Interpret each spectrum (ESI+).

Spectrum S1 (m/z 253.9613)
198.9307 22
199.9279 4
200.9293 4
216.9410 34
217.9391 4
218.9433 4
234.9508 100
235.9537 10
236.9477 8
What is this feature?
Reads as inorganic or metal-containing ion. RT = 2.6 min

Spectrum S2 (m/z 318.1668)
70.0669 30
84.0457 22 C4H6NO+
84.0806 23 C5H10N+
86.0978 100
102.0562 28 C4H8NO2+
110.0717 22 C5H8N3+
116.0713 28 C5H10NO2+
124.0395 17 C6H6NO2+
129.1030 10 C6H13N2O+
130.0880 25
141.0650 23
145.0626 16
145.0887 13 C10H11N+•
159.0780 17 C6H11N2O3+
170.0471 18
187.0728 17 C7H11N2O4+
188.0712 12 C11H10NO2+
197.1275 11
201.1231 20 C9H17N2O3+
205.0835 16 C7H13N2O5+
215.1400 61 C10H19N2O3+
217.1189 16 C9H17N2O4+
What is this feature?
Best ion formula, uncertain: C13H24N3O6+. RT = 2.9 min.
Possible structures for C13H23N3O6 [M+H]+ (probability): Leu-Glu-Gly, CC(C)CC(N)C(=O)NC(CCC(=O)O)C(=O)NCC(=O)O 21%; Ile-Glu-Gly, CCC(C)C(N)C(=O)NC(CCC(=O)O)C(=O)NCC(=O)O 6%; Leu-Asp-Ala, CC(C)CC(N)C(=O)NC(CC(=O)O)C(=O)NC(C)C(=O)O 5%; CCCCC(N)C(=O)NC(CCC(=O)O)C(=O)NCC(=O)O 4%; Glu-Leu-Gly, CC(C)CC(NC(=O)C(N)CCC(=O)O)C(=O)NCC(=O)O 4%; none of these 60%

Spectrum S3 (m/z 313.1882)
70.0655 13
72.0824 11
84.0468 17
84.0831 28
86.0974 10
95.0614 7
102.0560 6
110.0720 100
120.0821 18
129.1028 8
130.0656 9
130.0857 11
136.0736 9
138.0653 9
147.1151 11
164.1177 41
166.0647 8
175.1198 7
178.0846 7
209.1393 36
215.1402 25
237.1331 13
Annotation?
Small ions: 130.0656 C9H8N+, 102.0560 C4H8NO2+, 95.0614 C5H7N2+, 86.0974 C5H12N+, 70.0655 C4H8N+. RT = 2.9 min

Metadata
Organism: Mus musculus
Mass spectrometer: maXis
Study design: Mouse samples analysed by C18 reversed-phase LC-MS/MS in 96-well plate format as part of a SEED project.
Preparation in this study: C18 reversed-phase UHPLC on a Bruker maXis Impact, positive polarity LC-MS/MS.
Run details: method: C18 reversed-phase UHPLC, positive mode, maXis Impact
Study: SEED - select analysis files
Repository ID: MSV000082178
